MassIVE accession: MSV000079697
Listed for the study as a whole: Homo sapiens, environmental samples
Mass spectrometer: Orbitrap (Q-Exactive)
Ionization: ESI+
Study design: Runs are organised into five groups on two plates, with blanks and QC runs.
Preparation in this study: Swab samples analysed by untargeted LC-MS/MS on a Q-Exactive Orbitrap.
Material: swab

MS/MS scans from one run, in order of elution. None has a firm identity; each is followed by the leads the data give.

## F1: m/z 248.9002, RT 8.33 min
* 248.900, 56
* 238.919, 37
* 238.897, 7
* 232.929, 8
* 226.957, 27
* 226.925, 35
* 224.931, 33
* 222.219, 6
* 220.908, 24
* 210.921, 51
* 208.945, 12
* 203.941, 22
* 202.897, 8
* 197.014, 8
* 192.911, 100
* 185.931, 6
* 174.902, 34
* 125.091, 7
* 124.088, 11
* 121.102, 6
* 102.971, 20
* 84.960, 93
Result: Reads as inorganic or metal-containing ion. Confidence 0.80.

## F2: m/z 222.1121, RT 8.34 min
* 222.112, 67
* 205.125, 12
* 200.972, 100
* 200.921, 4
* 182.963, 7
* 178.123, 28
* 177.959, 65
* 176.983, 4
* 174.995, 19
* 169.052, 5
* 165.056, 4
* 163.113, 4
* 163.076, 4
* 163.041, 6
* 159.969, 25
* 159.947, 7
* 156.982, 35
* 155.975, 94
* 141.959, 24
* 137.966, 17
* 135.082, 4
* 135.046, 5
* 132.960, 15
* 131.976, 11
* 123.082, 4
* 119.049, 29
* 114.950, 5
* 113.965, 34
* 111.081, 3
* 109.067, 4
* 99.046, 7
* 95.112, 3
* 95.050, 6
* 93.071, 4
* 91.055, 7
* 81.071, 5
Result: Best ion formula, uncertain: C12H16NO3+. A better scan would help confirm this. Much of the strong signal is not assigned to this ion.

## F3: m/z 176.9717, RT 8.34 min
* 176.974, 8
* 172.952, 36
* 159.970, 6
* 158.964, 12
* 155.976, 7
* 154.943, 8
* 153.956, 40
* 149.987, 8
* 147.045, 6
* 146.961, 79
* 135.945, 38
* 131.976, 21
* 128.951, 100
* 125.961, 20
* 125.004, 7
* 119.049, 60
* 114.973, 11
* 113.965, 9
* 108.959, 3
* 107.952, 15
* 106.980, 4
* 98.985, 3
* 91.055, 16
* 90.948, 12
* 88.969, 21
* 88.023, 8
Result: Reads as inorganic or metal-containing ion. Confidence 0.80.

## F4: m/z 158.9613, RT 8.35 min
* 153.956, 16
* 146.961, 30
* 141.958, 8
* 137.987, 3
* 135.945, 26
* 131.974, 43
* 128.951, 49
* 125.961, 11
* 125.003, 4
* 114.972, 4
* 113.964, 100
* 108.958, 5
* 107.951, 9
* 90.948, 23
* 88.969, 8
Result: Reads as inorganic or metal-containing ion. Confidence 0.80.

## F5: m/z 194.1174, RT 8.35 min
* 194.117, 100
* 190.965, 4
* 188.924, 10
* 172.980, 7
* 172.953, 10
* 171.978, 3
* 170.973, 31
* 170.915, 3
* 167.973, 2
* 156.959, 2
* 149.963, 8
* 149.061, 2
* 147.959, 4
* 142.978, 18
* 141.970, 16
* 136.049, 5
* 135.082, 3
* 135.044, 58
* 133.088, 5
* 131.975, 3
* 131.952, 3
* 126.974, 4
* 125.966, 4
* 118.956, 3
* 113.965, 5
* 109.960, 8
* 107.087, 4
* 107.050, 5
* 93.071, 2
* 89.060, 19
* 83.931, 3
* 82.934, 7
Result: Ion formula C11H16NO2+; adduct and structure open.

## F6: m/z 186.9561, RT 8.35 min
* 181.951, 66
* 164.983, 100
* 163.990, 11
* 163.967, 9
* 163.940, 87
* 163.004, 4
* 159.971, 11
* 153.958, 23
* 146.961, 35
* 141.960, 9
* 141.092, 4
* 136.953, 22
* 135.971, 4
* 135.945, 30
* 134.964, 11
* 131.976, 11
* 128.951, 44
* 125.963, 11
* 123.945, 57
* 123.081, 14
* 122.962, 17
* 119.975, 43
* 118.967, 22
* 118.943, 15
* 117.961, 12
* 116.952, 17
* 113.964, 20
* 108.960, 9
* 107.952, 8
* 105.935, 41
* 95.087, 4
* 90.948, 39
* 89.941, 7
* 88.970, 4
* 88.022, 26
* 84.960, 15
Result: Reads as inorganic or metal-containing ion. Confidence 0.80.

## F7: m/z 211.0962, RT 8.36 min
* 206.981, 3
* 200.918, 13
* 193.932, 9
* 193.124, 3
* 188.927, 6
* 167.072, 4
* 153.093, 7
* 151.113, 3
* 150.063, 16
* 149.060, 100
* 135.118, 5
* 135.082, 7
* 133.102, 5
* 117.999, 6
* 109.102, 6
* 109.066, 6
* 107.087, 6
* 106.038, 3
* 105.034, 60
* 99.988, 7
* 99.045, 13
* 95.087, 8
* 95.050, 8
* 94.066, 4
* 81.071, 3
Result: [M+H]+ of C11H14O4; best candidate, uncertain: 2-(2-Hydroxyethoxy)ethyl benzoate, O=C(OCCOCCO)c1ccccc1. Class: Benzene and substituted derivatives. Confidence 0.54.
Fragment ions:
  105.034 C7H5O+
  109.066 C7H9O+
  133.102 C10H13+ (loss of CH2O4)
  149.060 C9H9O2+ (loss of C2H6O2)
Candidates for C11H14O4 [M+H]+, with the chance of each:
  2-(2-Hydroxyethoxy)ethyl benzoate, O=C(OCCOCCO)c1ccccc1: 54%
  something else: 46%

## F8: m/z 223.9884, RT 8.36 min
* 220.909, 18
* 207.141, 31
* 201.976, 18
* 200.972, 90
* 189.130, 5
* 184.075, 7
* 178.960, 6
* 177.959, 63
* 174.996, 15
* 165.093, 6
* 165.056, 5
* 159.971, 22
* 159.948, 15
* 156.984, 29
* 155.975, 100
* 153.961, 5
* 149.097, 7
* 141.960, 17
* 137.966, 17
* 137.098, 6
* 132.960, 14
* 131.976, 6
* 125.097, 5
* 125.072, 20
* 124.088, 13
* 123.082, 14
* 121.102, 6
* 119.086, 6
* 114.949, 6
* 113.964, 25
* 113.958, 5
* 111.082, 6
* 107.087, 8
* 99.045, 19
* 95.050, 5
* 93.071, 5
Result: Reads as inorganic or metal-containing ion. Confidence 0.80.

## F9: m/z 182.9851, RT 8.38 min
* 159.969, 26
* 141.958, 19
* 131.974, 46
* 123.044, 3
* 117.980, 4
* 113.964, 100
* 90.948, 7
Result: Reads as inorganic or metal-containing ion. Confidence 0.80.

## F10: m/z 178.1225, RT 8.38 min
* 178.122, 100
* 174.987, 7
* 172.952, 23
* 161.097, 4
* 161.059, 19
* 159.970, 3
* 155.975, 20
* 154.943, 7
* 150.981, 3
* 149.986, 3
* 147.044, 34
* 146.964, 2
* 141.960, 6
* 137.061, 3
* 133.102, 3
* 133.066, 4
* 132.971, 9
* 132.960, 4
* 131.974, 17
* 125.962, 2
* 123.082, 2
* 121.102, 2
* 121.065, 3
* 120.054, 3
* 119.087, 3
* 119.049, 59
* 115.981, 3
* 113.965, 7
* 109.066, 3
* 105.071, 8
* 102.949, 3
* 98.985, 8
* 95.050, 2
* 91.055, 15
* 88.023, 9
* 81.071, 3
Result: Best ion formula, uncertain: C11H16NO+.

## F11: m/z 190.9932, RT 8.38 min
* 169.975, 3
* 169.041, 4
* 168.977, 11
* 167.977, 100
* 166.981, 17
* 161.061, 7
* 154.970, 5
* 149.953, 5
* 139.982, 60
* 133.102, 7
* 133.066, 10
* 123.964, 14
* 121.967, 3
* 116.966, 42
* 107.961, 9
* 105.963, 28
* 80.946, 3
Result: Reads as inorganic or metal-containing ion. Confidence 0.80.

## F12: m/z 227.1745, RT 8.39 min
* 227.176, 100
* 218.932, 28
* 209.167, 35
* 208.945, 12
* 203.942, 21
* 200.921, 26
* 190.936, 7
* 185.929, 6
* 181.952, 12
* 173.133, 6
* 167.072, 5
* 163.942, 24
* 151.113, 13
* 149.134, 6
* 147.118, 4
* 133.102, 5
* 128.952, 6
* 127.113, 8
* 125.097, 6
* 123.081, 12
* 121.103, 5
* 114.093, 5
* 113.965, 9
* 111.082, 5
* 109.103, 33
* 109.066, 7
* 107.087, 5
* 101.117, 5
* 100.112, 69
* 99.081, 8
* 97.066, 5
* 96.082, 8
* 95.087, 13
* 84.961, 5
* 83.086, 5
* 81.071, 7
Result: Best ion formula, uncertain: C12H23N2O2+. A better scan would help confirm this.

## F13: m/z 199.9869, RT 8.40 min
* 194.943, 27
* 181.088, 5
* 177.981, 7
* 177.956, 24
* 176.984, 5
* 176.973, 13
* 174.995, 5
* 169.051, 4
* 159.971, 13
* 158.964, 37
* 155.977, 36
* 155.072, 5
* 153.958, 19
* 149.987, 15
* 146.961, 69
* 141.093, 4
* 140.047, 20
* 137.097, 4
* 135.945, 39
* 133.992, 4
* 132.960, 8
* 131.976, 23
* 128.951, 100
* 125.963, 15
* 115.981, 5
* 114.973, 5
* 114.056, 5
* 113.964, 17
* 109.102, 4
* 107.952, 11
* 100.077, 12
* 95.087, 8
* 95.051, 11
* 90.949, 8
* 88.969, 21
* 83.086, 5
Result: Reads as inorganic or metal-containing ion. Confidence 0.80.

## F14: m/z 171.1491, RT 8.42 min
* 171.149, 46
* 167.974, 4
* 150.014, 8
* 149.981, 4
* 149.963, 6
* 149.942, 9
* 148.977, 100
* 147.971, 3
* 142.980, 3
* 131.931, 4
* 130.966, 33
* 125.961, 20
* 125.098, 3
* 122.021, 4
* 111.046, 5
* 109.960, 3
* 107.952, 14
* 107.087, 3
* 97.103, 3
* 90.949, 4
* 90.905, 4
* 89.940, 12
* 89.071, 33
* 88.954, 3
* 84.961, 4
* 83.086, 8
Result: Best ion formula, uncertain: C9H19N2O+. The call may need more than this one scan. Much of the strong signal is not assigned to this ion.

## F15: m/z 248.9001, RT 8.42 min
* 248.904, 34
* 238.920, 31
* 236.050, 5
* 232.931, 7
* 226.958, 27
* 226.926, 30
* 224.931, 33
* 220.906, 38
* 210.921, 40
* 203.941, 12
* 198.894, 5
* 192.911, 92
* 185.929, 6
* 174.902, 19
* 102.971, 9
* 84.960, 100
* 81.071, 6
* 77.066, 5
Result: Reads as inorganic or metal-containing ion. Confidence 0.80.

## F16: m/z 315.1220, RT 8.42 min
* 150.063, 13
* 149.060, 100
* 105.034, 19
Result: Likely Diethylene glycol dibenzoate, O=C(OCCOCCOC(=O)c1ccccc1)c1ccccc1 or a close isomer (C18H18O5, [M+H]+). Confidence 0.89.
Fragment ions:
  105.034 C7H5O+
  149.060 C9H9O2+
Candidates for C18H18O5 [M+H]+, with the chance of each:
  Diethylene glycol dibenzoate, O=C(OCCOCCOC(=O)c1ccccc1)c1ccccc1: 42%
  something else: 58%
